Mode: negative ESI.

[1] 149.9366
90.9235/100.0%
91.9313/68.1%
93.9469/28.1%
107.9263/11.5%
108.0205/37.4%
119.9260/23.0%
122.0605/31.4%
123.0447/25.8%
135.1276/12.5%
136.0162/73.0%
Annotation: Mass differences fit CH2O to 119.9260, C2H2O to 107.9263. No formula scored well. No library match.

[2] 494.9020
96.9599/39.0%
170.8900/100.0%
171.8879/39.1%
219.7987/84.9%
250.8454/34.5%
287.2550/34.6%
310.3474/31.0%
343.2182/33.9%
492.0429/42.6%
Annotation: Reads as inorganic or metal-containing ion.

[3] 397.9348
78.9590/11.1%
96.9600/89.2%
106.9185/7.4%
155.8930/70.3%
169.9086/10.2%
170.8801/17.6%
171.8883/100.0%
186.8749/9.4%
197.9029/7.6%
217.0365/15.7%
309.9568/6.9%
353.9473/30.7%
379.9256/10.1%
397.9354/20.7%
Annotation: Reads as inorganic or metal-containing ion.

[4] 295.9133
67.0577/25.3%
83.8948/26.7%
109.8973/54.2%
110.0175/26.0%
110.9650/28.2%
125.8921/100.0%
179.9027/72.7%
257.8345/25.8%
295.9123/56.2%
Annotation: Reads as inorganic or metal-containing ion.

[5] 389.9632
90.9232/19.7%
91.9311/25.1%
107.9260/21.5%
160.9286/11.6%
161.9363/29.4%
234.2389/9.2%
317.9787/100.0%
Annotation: Reads as inorganic or metal-containing ion.

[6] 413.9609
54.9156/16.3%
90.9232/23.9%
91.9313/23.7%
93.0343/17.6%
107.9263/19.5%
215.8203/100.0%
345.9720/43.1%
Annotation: Reads as inorganic or metal-containing ion.

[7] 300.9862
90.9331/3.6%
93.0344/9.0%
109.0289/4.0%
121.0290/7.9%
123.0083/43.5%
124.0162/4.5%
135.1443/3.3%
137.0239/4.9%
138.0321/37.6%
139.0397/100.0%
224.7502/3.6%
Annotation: Tentative formulas, best first: C7H9O11S-, score 0.88. The first would be C7H10O11S as [M-H]-. Under C7H9O11S-: fragments: 137.0239 C7H5O3-, 93.0344 C6H5O-. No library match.

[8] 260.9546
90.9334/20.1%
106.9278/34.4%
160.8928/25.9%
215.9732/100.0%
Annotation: Reads as inorganic or metal-containing ion.

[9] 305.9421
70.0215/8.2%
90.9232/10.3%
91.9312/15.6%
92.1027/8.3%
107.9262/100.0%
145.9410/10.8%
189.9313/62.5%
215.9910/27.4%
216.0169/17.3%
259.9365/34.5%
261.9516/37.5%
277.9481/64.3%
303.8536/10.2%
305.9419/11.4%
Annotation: Reads as inorganic or metal-containing ion.

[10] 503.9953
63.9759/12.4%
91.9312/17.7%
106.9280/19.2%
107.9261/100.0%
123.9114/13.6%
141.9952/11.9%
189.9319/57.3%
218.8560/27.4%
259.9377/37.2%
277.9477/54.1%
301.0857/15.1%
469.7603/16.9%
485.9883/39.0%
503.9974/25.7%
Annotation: Reads as inorganic or metal-containing ion.

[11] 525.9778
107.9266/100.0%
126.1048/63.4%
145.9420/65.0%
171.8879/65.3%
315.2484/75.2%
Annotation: Reads as inorganic or metal-containing ion.

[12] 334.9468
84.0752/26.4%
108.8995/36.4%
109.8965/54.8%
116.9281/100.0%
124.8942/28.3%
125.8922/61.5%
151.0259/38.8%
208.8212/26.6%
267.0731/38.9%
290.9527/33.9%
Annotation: Reads as inorganic or metal-containing ion.

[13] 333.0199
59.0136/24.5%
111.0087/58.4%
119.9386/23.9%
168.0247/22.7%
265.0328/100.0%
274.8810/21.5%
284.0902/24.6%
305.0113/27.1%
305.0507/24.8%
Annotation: Small ions: 111.0087 C5H3O3-, 59.0136 C2H3O2-. No formula scored well. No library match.

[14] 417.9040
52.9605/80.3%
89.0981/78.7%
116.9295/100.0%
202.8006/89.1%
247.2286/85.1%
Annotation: Reads as inorganic or metal-containing ion.

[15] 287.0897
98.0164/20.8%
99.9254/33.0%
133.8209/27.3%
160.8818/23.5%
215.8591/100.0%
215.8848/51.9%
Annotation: The ion is C10H20ClO7-. Another ion of the same compound would help confirm this. Much of the strong signal is not assigned to this ion.

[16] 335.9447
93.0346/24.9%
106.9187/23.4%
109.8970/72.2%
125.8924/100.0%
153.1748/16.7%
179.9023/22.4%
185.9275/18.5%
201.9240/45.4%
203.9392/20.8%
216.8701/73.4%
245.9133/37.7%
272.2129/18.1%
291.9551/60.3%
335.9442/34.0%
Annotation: Reads as inorganic or metal-containing ion.

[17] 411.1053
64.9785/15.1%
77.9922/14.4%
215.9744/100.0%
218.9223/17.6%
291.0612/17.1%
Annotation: Ion formula probably C16H24ClO10-. Another ion of the same compound would help confirm this. Much of the strong signal is not assigned to this ion.

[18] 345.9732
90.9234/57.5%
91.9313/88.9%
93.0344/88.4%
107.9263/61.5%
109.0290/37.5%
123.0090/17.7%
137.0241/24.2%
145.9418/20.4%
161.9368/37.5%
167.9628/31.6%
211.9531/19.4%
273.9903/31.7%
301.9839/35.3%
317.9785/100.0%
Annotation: Reads as inorganic or metal-containing ion.

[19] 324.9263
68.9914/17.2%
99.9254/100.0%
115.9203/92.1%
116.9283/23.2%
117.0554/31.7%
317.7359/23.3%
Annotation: Reads as inorganic or metal-containing ion.

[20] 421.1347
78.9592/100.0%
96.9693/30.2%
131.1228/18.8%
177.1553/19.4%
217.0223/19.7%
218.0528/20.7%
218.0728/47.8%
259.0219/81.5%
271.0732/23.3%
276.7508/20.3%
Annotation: Ion formula probably C17H25O12-. Another ion of the same compound would help confirm this. Much of the strong signal is not assigned to this ion.

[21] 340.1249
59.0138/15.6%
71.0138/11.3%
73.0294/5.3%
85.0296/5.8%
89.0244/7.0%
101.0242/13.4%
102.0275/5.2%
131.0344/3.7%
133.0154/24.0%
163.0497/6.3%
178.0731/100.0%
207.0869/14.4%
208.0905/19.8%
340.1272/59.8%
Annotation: Mass differences fit C6H10O5 to 178.0731. Small ions: 101.0242 C4H5O3-, 89.0244 C3H5O3-, 85.0296 C4H5O2-, 73.0294 C3H5O2-, 71.0138 C3H3O2-, 59.0138 C2H3O2-. Tentative formulas, best first: C13H26NO5S2-, score 0.12. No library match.

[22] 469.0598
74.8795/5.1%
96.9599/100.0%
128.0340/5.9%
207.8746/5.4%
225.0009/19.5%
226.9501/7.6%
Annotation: Reads as inorganic or metal-containing ion.

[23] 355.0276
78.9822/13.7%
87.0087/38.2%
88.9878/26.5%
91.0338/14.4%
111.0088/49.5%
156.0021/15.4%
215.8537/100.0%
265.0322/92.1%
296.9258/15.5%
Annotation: Small ions: 111.0088 C5H3O3-, 87.0087 C3H3O3-. No formula scored well. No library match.

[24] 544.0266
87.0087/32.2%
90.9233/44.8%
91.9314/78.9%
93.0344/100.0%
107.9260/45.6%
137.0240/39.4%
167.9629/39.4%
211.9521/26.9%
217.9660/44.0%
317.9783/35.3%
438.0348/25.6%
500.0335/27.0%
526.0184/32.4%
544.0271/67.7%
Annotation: Small ions: 93.0344 C6H5O-, 87.0087 C3H3O3-. Commonly read as 93.0344 (phenolate), though other structures fit. No formula scored well. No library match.

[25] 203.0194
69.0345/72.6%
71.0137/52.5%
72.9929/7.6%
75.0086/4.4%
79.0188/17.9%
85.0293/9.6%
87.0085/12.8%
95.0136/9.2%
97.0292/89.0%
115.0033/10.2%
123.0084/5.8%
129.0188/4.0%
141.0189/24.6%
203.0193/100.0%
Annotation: [M-H]- of C7H8O7; best candidate, uncertain: Daucic acid, O=C(O)C1=CC(O)C(O)C(C(=O)O)O1.
Annotated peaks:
203.0193 = precursor
141.0189 = C6H5O4- (loss of CH2O3)
129.0188 = C5H5O4- (loss of C2H2O3)
115.0033 = C4H3O4- (loss of C3H4O3)
97.0292 = C5H5O2- (loss of C2H2O5)
95.0136 = C5H3O2- (loss of C2H4O5)
87.0085 = C3H3O3- (loss of C4H4O4)
85.0293 = C4H5O2- (loss of C3H2O5)
79.0188 = C5H3O- (loss of C2H4O6)
75.0086 = C2H3O3- (loss of C5H4O4)
72.9929 = C2HO3- (loss of C5H6O4)
71.0137 = C3H3O2- (loss of C4H4O5)
69.0345 = C4H5O- (loss of C3H2O6)
Structure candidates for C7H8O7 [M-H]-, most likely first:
Daucic acid, O=C(O)C1=CC(O)C(O)C(C(=O)O)O1, p=0.62
O=C(O)CC(O)C1OC(=O)C(O)=C1O, p=0.04
something else, p=0.34

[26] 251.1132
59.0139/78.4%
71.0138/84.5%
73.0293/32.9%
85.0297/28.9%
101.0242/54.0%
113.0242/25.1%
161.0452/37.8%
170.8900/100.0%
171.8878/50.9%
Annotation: Ion C10H19O7-, likely [M-H]- of C10H20O7; structure open.
Annotated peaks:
161.0452 = C6H9O5- (loss of C4H10O2)
113.0242 = C5H5O3- (loss of C5H14O4)
101.0242 = C4H5O3- (loss of C6H14O4)
85.0297 = C4H5O2- (loss of C6H14O5)
73.0293 = C3H5O2- (loss of C7H14O5)
71.0138 = C3H3O2- (loss of C7H16O5)
59.0139 = C2H3O2- (loss of C8H16O5)

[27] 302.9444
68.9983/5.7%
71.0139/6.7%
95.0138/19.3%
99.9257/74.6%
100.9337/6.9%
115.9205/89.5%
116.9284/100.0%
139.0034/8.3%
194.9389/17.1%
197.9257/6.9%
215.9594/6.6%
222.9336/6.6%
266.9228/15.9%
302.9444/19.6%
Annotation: Reads as inorganic or metal-containing ion.

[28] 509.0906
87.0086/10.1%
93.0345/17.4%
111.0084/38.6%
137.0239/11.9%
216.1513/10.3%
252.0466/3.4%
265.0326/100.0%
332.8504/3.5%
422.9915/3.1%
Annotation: Small ions: 137.0239 C7H5O3-, 111.0084 C5H3O3-, 93.0345 C6H5O-, 87.0086 C3H3O3-. Commonly read as 93.0345 (phenolate), though other structures fit. Tentative formulas, best first: C26H21O9S-, score 0.24. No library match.

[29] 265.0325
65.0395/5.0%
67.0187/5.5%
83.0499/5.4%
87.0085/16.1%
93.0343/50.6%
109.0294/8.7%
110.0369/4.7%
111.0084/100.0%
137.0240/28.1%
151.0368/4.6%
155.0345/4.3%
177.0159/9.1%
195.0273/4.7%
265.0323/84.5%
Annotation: Ion C10H10NaO7-, likely [M+Na-2H]- of C10H12O7; structure open. Another ion of the same compound would help confirm this.
Annotated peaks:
265.0323 = precursor
195.0273 = C7H8NaO5- (loss of C3H2O2)
177.0159 = C7H6NaO4- (loss of C3H4O3)
155.0345 = C7H7O4- (loss of C3H3NaO3)
151.0368 = C6H8NaO3- (loss of C4H2O4)
137.0240 = C7H5O3- (loss of C3H5NaO4)
111.0084 = C5H3O3- (loss of C5H7NaO4)
109.0294 = C6H5O2- (loss of C4H5NaO5)
93.0343 = C6H5O- (loss of C4H5NaO6)
87.0085 = C3H3O3- (loss of C7H7NaO4)
83.0499 = C5H7O- (loss of C5H3NaO6)
67.0187 = C4H3O- (loss of C6H7NaO6)
65.0395 = C5H5- (loss of C5H5NaO7)
